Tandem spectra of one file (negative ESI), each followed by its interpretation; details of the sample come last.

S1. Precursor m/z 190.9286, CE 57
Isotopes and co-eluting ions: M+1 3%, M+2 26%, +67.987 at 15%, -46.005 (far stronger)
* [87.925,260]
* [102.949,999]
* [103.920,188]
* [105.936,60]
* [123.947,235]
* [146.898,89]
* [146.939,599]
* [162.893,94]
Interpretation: Reads as inorganic or metal-containing ion. RT 449 s.

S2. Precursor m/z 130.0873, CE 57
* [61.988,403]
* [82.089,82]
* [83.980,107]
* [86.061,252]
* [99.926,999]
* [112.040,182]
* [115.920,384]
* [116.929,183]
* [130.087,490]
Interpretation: Best ion formula, uncertain: C6H12NO2-. Much of the strong signal is not assigned to this ion. The spectrum may be mixed. RT 450 s.

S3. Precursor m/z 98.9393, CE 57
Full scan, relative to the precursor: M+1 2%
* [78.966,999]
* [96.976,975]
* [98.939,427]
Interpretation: Reads as inorganic or metal-containing ion. A better scan would help confirm this. RT 450 s.

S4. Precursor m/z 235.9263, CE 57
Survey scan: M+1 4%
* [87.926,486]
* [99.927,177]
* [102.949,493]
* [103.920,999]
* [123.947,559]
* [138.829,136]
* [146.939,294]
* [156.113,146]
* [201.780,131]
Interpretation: Reads as inorganic or metal-containing ion. RT 450 s.

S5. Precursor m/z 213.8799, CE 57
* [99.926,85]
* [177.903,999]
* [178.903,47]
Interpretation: Reads as inorganic or metal-containing ion. RT 450 s.

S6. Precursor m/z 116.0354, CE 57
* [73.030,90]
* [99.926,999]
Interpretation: Composition C4H6NO3-; not identified further. Much of the strong signal is not assigned to this ion. The spectrum may be mixed. RT 451 s.

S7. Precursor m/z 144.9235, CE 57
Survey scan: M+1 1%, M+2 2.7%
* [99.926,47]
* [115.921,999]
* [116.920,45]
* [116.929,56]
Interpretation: Reads as inorganic or metal-containing ion. RT 452 s.

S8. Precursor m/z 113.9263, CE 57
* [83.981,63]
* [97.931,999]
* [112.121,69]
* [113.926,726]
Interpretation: Reads as inorganic or metal-containing ion. A better scan would help confirm this. RT 452 s.

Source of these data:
Organism listed for the study: Eggerthella lenta
Mass spectrometer: Thermo Q Exactive HF hybrid Orbitrap
Sample metadata: strain: 2243; material: Bacterial culture supernatant; sample: HR_2243_TP3i_1; arg group: HR; time: 44; time point: TP3
Project: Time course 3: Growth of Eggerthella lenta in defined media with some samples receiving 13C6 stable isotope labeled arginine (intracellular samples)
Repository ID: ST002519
